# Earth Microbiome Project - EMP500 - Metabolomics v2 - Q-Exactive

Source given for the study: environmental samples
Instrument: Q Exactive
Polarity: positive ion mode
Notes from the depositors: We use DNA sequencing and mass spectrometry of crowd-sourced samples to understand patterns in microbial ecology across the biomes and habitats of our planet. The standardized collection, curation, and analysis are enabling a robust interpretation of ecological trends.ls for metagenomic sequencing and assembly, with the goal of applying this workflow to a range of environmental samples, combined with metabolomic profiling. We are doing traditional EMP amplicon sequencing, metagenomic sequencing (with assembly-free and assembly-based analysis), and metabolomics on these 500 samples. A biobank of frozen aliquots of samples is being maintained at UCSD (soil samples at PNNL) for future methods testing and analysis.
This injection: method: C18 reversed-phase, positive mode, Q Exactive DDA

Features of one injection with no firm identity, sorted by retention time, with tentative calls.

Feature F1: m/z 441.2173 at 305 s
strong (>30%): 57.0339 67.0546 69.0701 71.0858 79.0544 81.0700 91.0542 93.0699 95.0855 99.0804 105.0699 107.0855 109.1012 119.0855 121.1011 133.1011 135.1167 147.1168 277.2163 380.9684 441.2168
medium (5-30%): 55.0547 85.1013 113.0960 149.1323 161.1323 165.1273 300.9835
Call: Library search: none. Formula: undetermined. Low-mass fragments fit 165.1273 C11H17O+, 161.1323 C12H17+, 149.1323 C11H17+, 119.0855 C9H11+, 113.0960 C7H13O+, 109.1012 C8H13+, 107.0855 C8H11+, 105.0699 C8H9+, 99.0804 C6H11O+, 95.0855 C7H11+, 93.0699 C7H9+, 91.0542 C7H7+, 85.1013 C6H13+, 81.0700 C6H9+, 79.0544 C6H7+, 71.0858 C5H11+, 69.0701 C5H9+, 67.0546 C5H7+, 57.0339 C3H5O+. Possible markers: 91.0542 (benzyl or tropylium).

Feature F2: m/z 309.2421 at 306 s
strong (>30%): 67.0546 [C5H7+] 69.0702 [C5H9+] 79.0544 [C6H7+] 81.0700 [C6H9+] 83.0856 [C6H11+] 93.0699 [C7H9+] 95.0855 [C7H11+] 99.0804 [C6H11O+] 107.0855 [C8H11+] 109.1011 [C8H13+] 113.0597 [C6H9O2+] 121.1012 135.1167 277.2161 [C18H29O2+ (CH4O lost)] 309.2421 [C19H33O3+ (precursor)]
medium (5-30%): 55.0547 [C4H7+] 57.0340 [C3H5O+] 71.0858 [C5H11+] 91.0542 [C7H7+] 97.1012 [C7H13+] 105.0699 [C8H9+] 119.0855 [C9H11+] 123.0803 [C8H11O+] 133.1011 147.1168 151.1118 [C10H15O+] 165.1274 [C11H17O+] 217.1949 [C16H25+ (C3H8O3 lost)]
Call: A weak lead: FA 18:3;O methyl ester, C19H32O3, [M+H]+. (p = 0.62)

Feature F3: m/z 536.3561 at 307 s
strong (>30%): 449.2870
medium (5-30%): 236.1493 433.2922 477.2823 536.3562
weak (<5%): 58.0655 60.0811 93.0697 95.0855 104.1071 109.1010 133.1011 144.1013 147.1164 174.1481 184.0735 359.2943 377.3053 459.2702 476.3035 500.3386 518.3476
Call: Tentative composition C30H50NO7+. A better scan would help confirm this.

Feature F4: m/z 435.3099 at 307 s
strong (>30%): 57.0703 [C4H9+] 67.0546 [C5H7+] 71.0858 [C5H11+] 81.0700 [C6H9+] 93.0698 [C7H9+] 95.0856 [C7H11+] 109.1012 [C8H13+] 119.0853 [C9H11+] 121.1010 127.1116 [C8H15O+] 131.0854 145.1009 241.1436 [C13H21O4+] 357.2795 [C24H37O2+ (C2H6O3 lost)] 375.2891 [C24H39O3+ (C2H4O2 lost)]
medium (5-30%): 79.0544 [C6H7+] 91.0541 [C7H7+] 105.0699 [C8H9+] 107.0855 [C8H11+] 123.1169 133.1009 135.1167 141.1275 [C9H17O+] 159.1166 [C12H15+] 163.1117 [C11H15O+] 191.1060 [C12H15O2+] 205.1218 [C13H17O2+] 227.1278 [C12H19O4+]
Call: Tentative composition C26H43O5+. (p = 0.80)

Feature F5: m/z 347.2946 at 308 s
strong (>30%): 67.0546 [C5H7+] 81.0700 [C6H9+] 93.0699 [C7H9+] 95.0856 [C7H11+] 107.0855 [C8H11+] 121.1012 135.1166 347.2943 [C23H39O2+ (precursor)]
medium (5-30%): 55.0547 [C4H7+] 57.0704 [C4H9+] 69.0701 [C5H9+] 79.0544 [C6H7+] 83.0857 [C6H11+] 91.0543 [C7H7+] 105.0698 [C8H9+] 109.1012 [C8H13+] 113.0959 [C7H13O+] 119.0855 [C9H11+] 123.1170 131.0855 133.1012 145.1009 147.1171 149.1324 [C11H17+] 163.1478 [C12H19+] 177.1639 [C13H21+] 248.1556 329.2839 [C23H37O+ (H2O lost)]
Call: Likely the lipid FA 23:4 (C23H38O2, [M+H]+). (p = 0.70)

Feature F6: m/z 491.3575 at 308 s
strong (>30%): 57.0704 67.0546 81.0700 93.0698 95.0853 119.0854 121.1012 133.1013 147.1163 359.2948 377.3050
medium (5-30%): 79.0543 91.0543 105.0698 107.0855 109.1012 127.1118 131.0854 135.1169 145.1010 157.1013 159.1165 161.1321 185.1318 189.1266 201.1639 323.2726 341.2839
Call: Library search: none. Formula candidates: C26H51O8+ (score 0.79, explains 91%). Top candidate: [M+H]+ of C26H50O8. Assuming C26H51O8+: main product ions: 377.3050 C24H41O3+, 359.2948 C24H39O2+, 341.2839 C24H37O+, 201.1639 C15H21+, 189.1266 C13H17O+, 185.1318 C14H17+, 161.1321 C12H17+, 159.1165 C12H15+, 157.1013 C12H13+, 127.1118 C8H15O+, 119.0854 C9H11+, 109.1012 C8H13+, 107.0855 C8H11+, 105.0698 C8H9+, 95.0853 C7H11+, 93.0698 C7H9+, 91.0543 C7H7+, 81.0700 C6H9+, 79.0543 C6H7+, 67.0546 C5H7+, 57.0704 C4H9+.

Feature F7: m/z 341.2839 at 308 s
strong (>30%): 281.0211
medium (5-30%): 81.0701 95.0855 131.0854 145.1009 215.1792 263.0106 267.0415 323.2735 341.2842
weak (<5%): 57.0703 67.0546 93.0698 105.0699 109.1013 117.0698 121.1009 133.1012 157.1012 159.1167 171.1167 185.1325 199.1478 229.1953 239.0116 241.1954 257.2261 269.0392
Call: Composition C24H37O+; not identified further. A better scan would help confirm this. Some main peaks are unassigned, so the spectrum may be mixed.

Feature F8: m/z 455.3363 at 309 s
strong (>30%): 57.0704 67.0546 81.0700 93.0698 95.0855 119.0854 121.1012 133.1012 147.1167 185.1325 359.2943 377.3047
medium (5-30%): 71.0858 91.0543 97.0648 105.0700 107.0855 109.1013 131.0853 135.1168 145.1013 159.1165 161.1324 169.1585 207.1381 323.2732 341.2839 455.3382
Call: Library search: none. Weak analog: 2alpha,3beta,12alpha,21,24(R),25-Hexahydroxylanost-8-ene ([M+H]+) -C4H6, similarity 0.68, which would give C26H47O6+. Formula candidates: C26H47O6+ (score 0.78, explains 95%). Top candidate: [M+H]+ of C26H46O6. Assuming C26H47O6+: assigned ions: 377.3047 C24H41O3+, 359.2943 C24H39O2+, 341.2839 C24H37O+, 323.2732 C24H35+, 207.1381 C13H19O2+, 185.1325 C14H17+, 169.1585 C11H21O+, 161.1324 C12H17+, 159.1165 C12H15+, 119.0854 C9H11+, 109.1013 C8H13+, 107.0855 C8H11+, 105.0700 C8H9+, 97.0648 C6H9O+, 95.0855 C7H11+, 93.0698 C7H9+, 91.0543 C7H7+, 81.0700 C6H9+, 71.0858 C5H11+, 67.0546 C5H7+, 57.0704 C4H9+.

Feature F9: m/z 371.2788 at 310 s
strong (>30%): 67.0546 [C5H7+] 69.0702 [C5H9+] 71.0858 [C5H11+] 81.0701 [C6H9+] 83.0856 [C6H11+] 93.0699 [C7H9+] 95.0855 [C7H11+] 97.1012 [C7H13+] 107.0855 [C8H11+] 109.1011 [C8H13+] 123.1168 125.0960 [C8H13O+] 135.1168 261.2217 [C18H29O+] 279.2317 [C18H31O2+ (C3H8O3 lost)] 353.2684 [C21H37O4+ (H2O lost)]
medium (5-30%): 55.0547 [C4H7+] 79.0544 [C6H7+] 99.0805 [C6H11O+] 105.0696 [C8H9+] 121.1010 133.1009 137.1323 [C10H17+] 147.1168 153.1277 [C10H17O+] 189.1119 [C9H17O4+] 333.2043 335.2185
Call: C21H39O5+; most likely C21H38O5 as [M+H]+. No structure assigned. (p = 0.70)

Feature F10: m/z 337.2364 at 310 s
strong (>30%): 55.0547 [C4H7+] 57.0704 [C4H9+] 67.0546 [C5H7+] 69.0702 [C5H9+] 81.0700 [C6H9+] 83.0856 [C6H11+] 85.0649 [C5H9O+] 93.0699 [C7H9+] 95.0855 [C7H11+] 97.1012 [C7H13+] 107.0855 [C8H11+] 109.1011 [C8H13+] 121.1011 125.0960 [C8H13O+] 135.0804 [C9H11O+] 135.1168 177.1273 [C12H17O+] 181.1586 [C12H21O+] 319.2266 [C20H31O3+ (H2O lost)] 337.2353 [C20H33O4+ (precursor)]
medium (5-30%): 71.0858 [C5H11+] 79.0544 [C6H7+] 83.0493 [C5H7O+] 97.0648 [C6H9O+] 109.0647 [C7H9O+] 165.1272 [C11H17O+] 183.1742 [C12H23O+] 235.1690 [C15H23O2+]
Call: C20H33O4+; most likely C20H32O4 as [M+H]+. No structure assigned. (p = 0.73)

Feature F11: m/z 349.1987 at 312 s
strong (>30%): 67.0545 [C5H7+] 79.0544 [C6H7+] 81.0700 [C6H9+] 93.0699 [C7H9+] 95.0855 [C7H11+] 107.0854 [C8H11+] 109.1011 [C8H13+] 121.1011 127.0389 [C6H7O3+] 133.1010 147.0802 [C10H11O+] 149.0961 [C10H13O+] 188.0466 207.0206 270.9921 317.0920 349.1983 [C18H30NaO5+ (precursor)]
medium (5-30%): 57.0703 [C4H9+] 69.0701 [C5H9+] 91.0542 [C7H7+] 105.0698 [C8H9+] 119.0855 [C9H11+] 135.1166 223.0941 [C10H16NaO4+] 230.0573 231.0654 242.9975 275.2000 [C18H27O2+ (H3NaO3 lost)]
Call: Tentative composition C18H30NaO5+. A better scan would help confirm this. (p = 0.85)

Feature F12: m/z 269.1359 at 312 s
strong (>30%): 67.0546 [C5H7+] 79.0544 [C6H7+] 81.0701 [C6H9+] 93.0699 [C7H9+] 107.0855 [C8H11+] 149.1325 [C11H17+]
medium (5-30%): 55.0547 [C4H7+] 57.0340 [C3H5O+] 69.0702 [C5H9+] 71.0494 [C4H7O+] 83.0493 [C5H7O+] 83.0857 [C6H11+] 85.0649 [C5H9O+] 91.0543 [C7H7+] 95.0491 [C6H7O+] 95.0855 [C7H11+] 97.0648 [C6H9O+] 105.0699 [C8H9+] 111.0805 [C7H11O+] 117.0698 [C9H9+] 121.1012 131.0855 133.1012 135.1167 159.1168 177.1274 [C12H17O+ (H5NaO4 lost)] 195.1378 [C12H19O2+ (H3NaO3 lost)] 269.1358 [C12H22NaO5+ (precursor)]
Call: Tentative composition C12H22NaO5+. The call may need more than this one scan. (p = 0.73)

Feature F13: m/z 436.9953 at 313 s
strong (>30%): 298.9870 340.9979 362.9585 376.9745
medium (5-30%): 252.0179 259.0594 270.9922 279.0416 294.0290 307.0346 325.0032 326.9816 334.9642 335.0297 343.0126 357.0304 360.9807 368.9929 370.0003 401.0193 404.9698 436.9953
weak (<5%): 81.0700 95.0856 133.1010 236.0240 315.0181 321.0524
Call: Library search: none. Formula: undetermined. Losses from the precursor: CH4O to 404.9698, C2H4O2 to 376.9745.

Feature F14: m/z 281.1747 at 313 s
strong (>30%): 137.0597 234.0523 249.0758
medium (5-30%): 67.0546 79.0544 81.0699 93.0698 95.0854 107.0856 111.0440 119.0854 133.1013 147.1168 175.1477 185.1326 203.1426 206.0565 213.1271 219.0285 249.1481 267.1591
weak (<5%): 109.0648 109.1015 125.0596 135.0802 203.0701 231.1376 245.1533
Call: C16H25O4+; most likely C16H24O4 as [M+H]+. No structure assigned. Some main peaks are unassigned, so the spectrum may be mixed.

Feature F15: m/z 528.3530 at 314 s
strong (>30%): 236.1493 [C10H22NO5+]
medium (5-30%): 58.0656 [C3H8N+] 144.1019 [C7H14NO2+] 496.3632 510.3420 [C28H48NO7+ (H2O lost)] 528.3500 [C28H50NO8+ (precursor)]
weak (<5%): 57.0345 59.0734 60.0812 75.0449 84.0814 87.0442 131.0703 162.1122 390.2476 428.2632 478.3541 492.3335
Call: A weak lead: LDGTS 18:3;O2, C28H49NO8, [M+H]+. (p = 0.74)

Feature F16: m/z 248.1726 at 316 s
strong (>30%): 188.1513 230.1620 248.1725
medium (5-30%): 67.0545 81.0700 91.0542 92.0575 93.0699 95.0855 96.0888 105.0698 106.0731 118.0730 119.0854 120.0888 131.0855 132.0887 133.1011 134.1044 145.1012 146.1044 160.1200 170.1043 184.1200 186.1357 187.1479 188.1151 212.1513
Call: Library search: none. Formula: undetermined. Losses from the precursor: H2O to 230.1620, 2 H2O to 212.1513, C2H4O2 to 188.1513. Low-mass fragments fit 95.0855 C7H11+, 93.0699 C7H9+, 81.0700 C6H9+, 67.0545 C5H7+.

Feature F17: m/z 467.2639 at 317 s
strong (>30%): 57.0340 [C3H5O+] 61.0288 [C2H5O2+] 67.0546 [C5H7+] 69.0339 [C4H5O+] 73.0287 [C3H5O2+] 79.0544 [C6H7+] 81.0700 [C6H9+] 85.0285 [C4H5O2+] 91.0390 [C3H7O3+] 91.0542 [C7H7+] 93.0699 [C7H9+] 95.0855 [C7H11+] 97.0285 [C5H5O2+] 105.0698 [C8H9+] 107.0854 [C8H11+] 119.0857 [C9H11+] 121.1010 127.0389 [C6H7O3+] 133.1012 147.1169 236.1496 305.2112 [C19H29O3+]
medium (5-30%): 81.0337 [C5H5O+] 109.1012 [C8H13+] 129.0697 [C10H9+] 131.0854 189.1639 [C14H21+] 213.1636 [C16H21+]
Call: Likely the lipid MGMG 16:4 (C25H40O9, [M+H-H2O]+). (p = 0.77)

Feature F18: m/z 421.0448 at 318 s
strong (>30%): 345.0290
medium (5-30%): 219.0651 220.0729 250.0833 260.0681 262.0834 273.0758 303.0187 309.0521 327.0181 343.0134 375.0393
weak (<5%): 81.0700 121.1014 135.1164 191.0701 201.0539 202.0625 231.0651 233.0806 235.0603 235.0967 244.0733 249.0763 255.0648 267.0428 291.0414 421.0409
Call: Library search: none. Formula candidates: C17H19Cl2O8+ (score 0.67, explains 97%). Top candidate: [M+H]+ of C17H18Cl2O8. Assuming C17H19Cl2O8+: fragments: 375.0393 C16H17Cl2O6+, 345.0290 C15H15Cl2O5+, 343.0134 C15H13Cl2O5+, 327.0181 C15H13Cl2O4+, 309.0521 C15H14ClO5+, 303.0187 C13H13Cl2O4+, 273.0758 C15H13O5+, 235.0603 C12H11O5+, 219.0651 C12H11O4+, 191.0701 C11H11O3+. Losses from the precursor: CH2O2 to 375.0393.

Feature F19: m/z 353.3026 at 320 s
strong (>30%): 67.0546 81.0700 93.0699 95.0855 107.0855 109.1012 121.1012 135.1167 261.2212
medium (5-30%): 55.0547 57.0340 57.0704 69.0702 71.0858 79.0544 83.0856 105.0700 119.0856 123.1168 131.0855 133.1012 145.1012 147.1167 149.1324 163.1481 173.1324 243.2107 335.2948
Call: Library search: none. Formula candidates: C20H42NaO3+ (score 0.19, explains 87%). Low-mass fragments fit 149.1324 C11H17+, 119.0856 C9H11+, 109.1012 C8H13+, 107.0855 C8H11+, 105.0700 C8H9+, 95.0855 C7H11+, 93.0699 C7H9+, 83.0856 C6H11+, 81.0700 C6H9+, 79.0544 C6H7+, 71.0858 C5H11+, 69.0702 C5H9+, 67.0546 C5H7+.
